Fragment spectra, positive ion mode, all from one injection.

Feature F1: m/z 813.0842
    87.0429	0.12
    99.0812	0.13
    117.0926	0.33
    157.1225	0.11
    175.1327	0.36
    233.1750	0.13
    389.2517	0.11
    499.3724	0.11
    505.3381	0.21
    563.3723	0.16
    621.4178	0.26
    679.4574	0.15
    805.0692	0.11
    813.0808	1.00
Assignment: Small ions: 157.1225 C9H17O2+, 99.0812 C6H11O+. No formula scored well. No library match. RT 8.7 min.

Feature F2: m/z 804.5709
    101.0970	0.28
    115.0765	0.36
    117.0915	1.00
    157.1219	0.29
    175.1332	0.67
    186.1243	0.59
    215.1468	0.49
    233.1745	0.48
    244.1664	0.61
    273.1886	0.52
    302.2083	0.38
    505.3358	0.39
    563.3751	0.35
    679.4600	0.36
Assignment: Small ions: 117.0915 C6H13O2+. No formula scored well. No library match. RT 8.8 min.

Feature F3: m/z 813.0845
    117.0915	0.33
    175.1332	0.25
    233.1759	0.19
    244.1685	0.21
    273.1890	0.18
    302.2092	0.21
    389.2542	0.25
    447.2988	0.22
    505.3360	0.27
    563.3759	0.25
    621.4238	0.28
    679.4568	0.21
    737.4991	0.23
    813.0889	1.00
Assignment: Small ions: 117.0915 C6H13O2+. No formula scored well. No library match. RT 8.8 min.

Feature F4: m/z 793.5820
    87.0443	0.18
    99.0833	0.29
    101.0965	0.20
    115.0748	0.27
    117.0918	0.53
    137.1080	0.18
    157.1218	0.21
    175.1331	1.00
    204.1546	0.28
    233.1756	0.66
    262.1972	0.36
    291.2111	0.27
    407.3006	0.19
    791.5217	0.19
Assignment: Small ions: 137.1080 C8H13N2+, 101.0965 C6H13O+, 87.0443 C4H7O2+. No formula scored well. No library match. RT 8.8 min.

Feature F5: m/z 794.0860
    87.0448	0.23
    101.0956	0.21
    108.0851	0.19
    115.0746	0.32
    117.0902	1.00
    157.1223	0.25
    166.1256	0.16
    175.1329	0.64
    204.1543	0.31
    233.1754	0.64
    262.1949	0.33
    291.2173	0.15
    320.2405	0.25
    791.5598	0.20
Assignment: Small ions: 157.1223 C9H17O2+, 87.0448 C4H7O2+. No formula scored well. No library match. RT 8.8 min.

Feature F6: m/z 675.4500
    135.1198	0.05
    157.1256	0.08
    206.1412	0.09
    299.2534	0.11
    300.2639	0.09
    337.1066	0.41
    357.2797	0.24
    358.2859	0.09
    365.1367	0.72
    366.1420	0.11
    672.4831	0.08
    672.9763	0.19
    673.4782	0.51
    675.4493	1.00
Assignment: No formula scored well. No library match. RT 8.8 min.

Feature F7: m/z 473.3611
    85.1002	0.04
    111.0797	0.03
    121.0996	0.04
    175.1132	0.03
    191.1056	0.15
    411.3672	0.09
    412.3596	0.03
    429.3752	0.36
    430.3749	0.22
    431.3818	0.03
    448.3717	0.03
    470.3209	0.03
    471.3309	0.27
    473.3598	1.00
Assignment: Ion formula probably C30H49O4+. This scan alone may not settle the call. RT 8.8 min.

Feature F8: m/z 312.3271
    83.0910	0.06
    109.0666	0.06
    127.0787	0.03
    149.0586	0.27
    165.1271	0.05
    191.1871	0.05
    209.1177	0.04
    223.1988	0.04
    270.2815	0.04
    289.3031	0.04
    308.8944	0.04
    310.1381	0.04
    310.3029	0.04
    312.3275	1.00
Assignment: Ion formula probably C20H42NO+. This scan alone may not settle the call. RT 8.8 min.

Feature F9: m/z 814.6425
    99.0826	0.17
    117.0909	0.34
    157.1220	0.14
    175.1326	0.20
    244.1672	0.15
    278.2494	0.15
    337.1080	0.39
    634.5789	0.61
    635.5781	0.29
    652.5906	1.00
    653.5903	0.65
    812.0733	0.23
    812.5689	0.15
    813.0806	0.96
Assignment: Ion formula probably C46H88NO10+. RT 8.8 min.

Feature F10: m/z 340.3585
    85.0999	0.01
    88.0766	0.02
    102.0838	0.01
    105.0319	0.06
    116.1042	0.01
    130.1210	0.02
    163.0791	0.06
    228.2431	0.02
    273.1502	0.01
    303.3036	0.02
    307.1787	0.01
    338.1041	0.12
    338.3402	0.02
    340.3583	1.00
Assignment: No formula scored well. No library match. RT 8.8 min.

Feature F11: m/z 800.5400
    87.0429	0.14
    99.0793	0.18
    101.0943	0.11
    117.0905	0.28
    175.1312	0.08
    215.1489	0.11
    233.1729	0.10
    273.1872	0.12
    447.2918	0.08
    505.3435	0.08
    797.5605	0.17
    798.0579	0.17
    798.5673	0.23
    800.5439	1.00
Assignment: Ion formula probably C43H79NO10P+. This scan alone may not settle the call. RT 8.8 min.

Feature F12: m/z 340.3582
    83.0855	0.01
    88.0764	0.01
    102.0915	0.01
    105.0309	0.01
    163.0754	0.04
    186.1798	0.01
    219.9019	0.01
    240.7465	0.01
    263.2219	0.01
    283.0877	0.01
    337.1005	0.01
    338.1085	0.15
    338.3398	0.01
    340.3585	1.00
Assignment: Ion formula probably C22H46NO+. RT 8.9 min.

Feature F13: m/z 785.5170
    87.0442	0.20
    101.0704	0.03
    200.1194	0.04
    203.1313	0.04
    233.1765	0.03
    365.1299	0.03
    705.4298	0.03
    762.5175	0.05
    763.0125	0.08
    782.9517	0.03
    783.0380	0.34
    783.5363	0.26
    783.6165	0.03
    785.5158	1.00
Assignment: Small ions: 101.0704 C4H9N2O+, 87.0442 C4H7O2+. No formula scored well. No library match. RT 8.9 min.

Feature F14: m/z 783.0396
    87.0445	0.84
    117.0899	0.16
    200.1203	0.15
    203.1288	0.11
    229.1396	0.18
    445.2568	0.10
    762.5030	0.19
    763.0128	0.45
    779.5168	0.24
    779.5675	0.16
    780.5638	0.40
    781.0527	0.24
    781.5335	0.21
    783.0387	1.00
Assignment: Small ions: 87.0445 C4H7O2+. No formula scored well. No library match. RT 8.9 min.

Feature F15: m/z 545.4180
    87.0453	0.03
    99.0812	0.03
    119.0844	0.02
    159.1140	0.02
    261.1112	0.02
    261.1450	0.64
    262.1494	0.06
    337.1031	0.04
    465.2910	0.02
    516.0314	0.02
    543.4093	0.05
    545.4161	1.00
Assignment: Ion formula probably C34H57O5+. This scan alone may not settle the call. RT 8.9 min.

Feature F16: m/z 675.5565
    149.1333	0.04
    247.1682	0.04 <C16H23O2+>
    265.2554	0.03
    275.2004	0.04
    283.2633	0.41 <C18H35O2+>
    284.2674	0.07
    337.1025	0.08
    339.2650	0.07
    357.2795	1.00 <C24H37O2+>
    358.2821	0.29
    359.2841	0.04
    365.1353	0.16
    375.2897	0.07 <C24H39O3+>
    673.4916	0.06
Assignment: C42H75O6+; most likely C42H74O6 as [M+H]+. No structure assigned. Likely class: Steroids and steroid derivatives. (p = 0.87). RT 8.9 min.
Ranked candidates for C42H74O6 [M+H]+: CCCCCCC(O)CCCCCCCCCCC(=O)OC1CCC2(C)C(CCC3C2CC(O)C2(C)C(C(C)CCC(=O)O)CCC32)C1 (in silico) (8%); CCCCCCC(O)CCCCCCCCCCC(=O)OC1CCC2(C)C(C1)CC(O)C1C2CCC2(C)C(C(C)CCC(=O)O)CCC12 (in silico) (6%); something else (86%)

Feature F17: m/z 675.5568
    195.1394	0.04
    265.2545	0.04
    283.2637	0.34 <C18H35O2+>
    284.2670	0.06
    337.1054	0.08
    339.2680	0.06 <C24H35O+>
    340.2751	0.04
    357.2792	1.00 <C24H37O2+>
    358.2816	0.22
    359.2897	0.04
    365.1336	0.14
    375.2905	0.09 <C24H39O3+>
    673.4712	0.05
    673.5024	0.05
Assignment: C42H75O6+; most likely C42H74O6 as [M+H]+. No structure assigned. (p = 0.87). RT 8.9 min.
Ranked candidates for C42H74O6 [M+H]+: CCCCCCC(O)CCCCCCCCCCC(=O)OC1CCC2(C)C(CCC3C2CC(O)C2(C)C(C(C)CCC(=O)O)CCC32)C1 (in silico) (8%); CCCCCCC(O)CCCCCCCCCCC(=O)OC1CCC2(C)C(C1)CC(O)C1C2CCC2(C)C(C(C)CCC(=O)O)CCC12 (in silico) (6%); something else (86%)

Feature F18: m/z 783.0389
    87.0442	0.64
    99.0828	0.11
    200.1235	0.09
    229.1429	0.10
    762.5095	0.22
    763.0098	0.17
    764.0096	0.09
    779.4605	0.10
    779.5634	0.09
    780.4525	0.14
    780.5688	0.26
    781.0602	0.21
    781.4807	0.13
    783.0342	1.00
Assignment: Small ions: 87.0442 C4H7O2+. No formula scored well. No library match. RT 8.9 min.

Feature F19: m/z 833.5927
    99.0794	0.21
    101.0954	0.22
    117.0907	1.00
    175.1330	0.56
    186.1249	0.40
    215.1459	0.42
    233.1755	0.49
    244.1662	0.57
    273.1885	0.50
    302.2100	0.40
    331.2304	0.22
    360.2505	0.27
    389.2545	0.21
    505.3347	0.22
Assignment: No formula scored well. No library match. RT 8.9 min.

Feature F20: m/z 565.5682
    99.0797	0.05 <C6H11O+>
    117.0939	0.05
    281.2953	0.16 <C18H37N2+>
    282.2799	1.00 <C18H36NO+>
    283.2831	0.20
    299.3064	0.13 <C18H39N2O+>
    309.3258	0.13 <C20H41N2+>
    310.3121	0.94
    311.3132	0.17
    312.3191	0.05
    327.3351	0.19 <C20H43N2O+>
    328.3474	0.08
    563.3774	0.05
    565.5662	0.91 <C36H73N2O2+ precursor>
Assignment: Likely N-[2-(hexadecanoylamino)ethyl]octadecanamide, CCCCCCCCCCCCCCCCCC(=O)NCCNC(=O)CCCCCCCCCCCCCCC or a close isomer (C36H72N2O2, [M+H]+). This scan alone may not settle the call. (p = 0.71). RT 8.9 min.
Ranked candidates for C36H72N2O2 [M+H]+: N-[2-(hexadecanoylamino)ethyl]octadecanamide, CCCCCCCCCCCCCCCCCC(=O)NCCNC(=O)CCCCCCCCCCCCCCC (71%); something else (29%)

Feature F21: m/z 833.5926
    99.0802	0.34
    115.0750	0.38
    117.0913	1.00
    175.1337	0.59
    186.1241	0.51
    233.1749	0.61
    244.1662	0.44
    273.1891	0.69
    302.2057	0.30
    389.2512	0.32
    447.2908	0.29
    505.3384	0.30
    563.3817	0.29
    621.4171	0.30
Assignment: Small ions: 117.0913 C6H13O2+. No formula scored well. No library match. RT 8.9 min.

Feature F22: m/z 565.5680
    117.0908	0.04 <C6H13O2+>
    281.2940	0.11 <C18H37N2+>
    282.2799	1.00 <C18H36NO+>
    283.2835	0.16
    299.3074	0.17
    300.3130	0.04
    309.3279	0.17
    310.3118	0.96 <C20H40NO+>
    311.3150	0.21
    327.3381	0.16 <C20H43N2O+>
    328.3428	0.05
    562.4212	0.03
    563.4351	0.05
    565.5678	0.91 <C36H73N2O2+ precursor>
Assignment: Likely N-[2-(hexadecanoylamino)ethyl]octadecanamide, CCCCCCCCCCCCCCCCCC(=O)NCCNC(=O)CCCCCCCCCCCCCCC or a close isomer (C36H72N2O2, [M+H]+). (p = 0.72). RT 8.9 min.
Ranked candidates for C36H72N2O2 [M+H]+: N-[2-(hexadecanoylamino)ethyl]octadecanamide, CCCCCCCCCCCCCCCCCC(=O)NCCNC(=O)CCCCCCCCCCCCCCC (72%); something else (28%)

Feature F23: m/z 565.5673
    81.0305	0.02
    101.0721	0.02
    281.2956	0.10 <C18H37N2+>
    282.2803	0.55 <C18H36NO+>
    283.2836	0.12
    299.3068	0.09 <C18H39N2O+>
    300.3051	0.02
    309.3258	0.09 <C20H41N2+>
    310.3121	0.49
    311.3143	0.11
    327.3376	0.13 <C20H43N2O+>
    563.3783	0.03
    563.4250	0.02
    565.5665	1.00 <C36H73N2O2+ precursor>
Assignment: Likely N-[2-(hexadecanoylamino)ethyl]octadecanamide, CCCCCCCCCCCCCCCCCC(=O)NCCNC(=O)CCCCCCCCCCCCCCC or a close isomer (C36H72N2O2, [M+H]+). This scan alone may not settle the call. (p = 0.71). RT 9.0 min.
Ranked candidates for C36H72N2O2 [M+H]+: N-[2-(hexadecanoylamino)ethyl]octadecanamide, CCCCCCCCCCCCCCCCCC(=O)NCCNC(=O)CCCCCCCCCCCCCCC (71%); something else (29%)

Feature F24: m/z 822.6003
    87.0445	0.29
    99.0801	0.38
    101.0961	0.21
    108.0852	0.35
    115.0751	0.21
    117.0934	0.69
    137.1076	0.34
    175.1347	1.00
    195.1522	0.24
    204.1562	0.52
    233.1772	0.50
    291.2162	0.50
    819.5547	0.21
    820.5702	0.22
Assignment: Small ions: 137.1076 C8H13N2+, 101.0961 C6H13O+, 87.0445 C4H7O2+. No formula scored well. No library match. RT 9.0 min.

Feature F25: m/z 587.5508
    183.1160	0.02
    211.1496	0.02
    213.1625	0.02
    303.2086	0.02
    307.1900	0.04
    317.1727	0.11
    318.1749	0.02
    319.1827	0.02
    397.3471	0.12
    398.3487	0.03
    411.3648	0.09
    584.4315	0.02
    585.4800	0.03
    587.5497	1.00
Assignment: Ion formula probably C36H72N2NaO2+. This ion alone may not settle the call. RT 9.0 min.

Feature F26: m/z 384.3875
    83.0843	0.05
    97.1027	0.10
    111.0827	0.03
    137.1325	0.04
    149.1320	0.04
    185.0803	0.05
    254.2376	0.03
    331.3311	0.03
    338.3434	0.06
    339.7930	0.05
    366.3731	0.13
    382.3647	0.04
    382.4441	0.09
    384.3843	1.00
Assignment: Small ions: 149.1320 C11H17+, 137.1325 C10H17+. No formula scored well. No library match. RT 9.0 min.

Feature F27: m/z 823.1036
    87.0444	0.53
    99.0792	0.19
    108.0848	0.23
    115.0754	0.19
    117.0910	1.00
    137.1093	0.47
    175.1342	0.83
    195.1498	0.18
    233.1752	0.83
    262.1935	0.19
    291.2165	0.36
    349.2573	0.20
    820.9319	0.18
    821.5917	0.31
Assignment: Small ions: 117.0910 C6H13O2+, 115.0754 C6H11O2+, 87.0444 C4H7O2+. No formula scored well. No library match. RT 9.0 min.

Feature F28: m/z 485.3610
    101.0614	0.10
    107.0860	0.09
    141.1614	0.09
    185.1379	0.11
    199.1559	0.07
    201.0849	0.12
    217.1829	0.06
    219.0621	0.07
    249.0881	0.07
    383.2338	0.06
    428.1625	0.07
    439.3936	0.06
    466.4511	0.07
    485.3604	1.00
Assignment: Ion formula probably C31H49O4+. This scan alone may not settle the call. RT 9.0 min.

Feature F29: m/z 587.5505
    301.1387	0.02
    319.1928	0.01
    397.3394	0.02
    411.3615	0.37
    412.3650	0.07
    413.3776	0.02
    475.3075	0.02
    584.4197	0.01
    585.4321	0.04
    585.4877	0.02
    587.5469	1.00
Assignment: Ion formula probably C36H72N2NaO2+. This ion alone may not settle the call. RT 9.0 min.

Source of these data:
Organism or sample type: Homo sapiens
Acquired on: maXis
Study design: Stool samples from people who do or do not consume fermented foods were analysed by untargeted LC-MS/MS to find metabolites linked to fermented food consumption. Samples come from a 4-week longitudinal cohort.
Sample metadata: material: feces
Data set: Danone fermentation study
Repository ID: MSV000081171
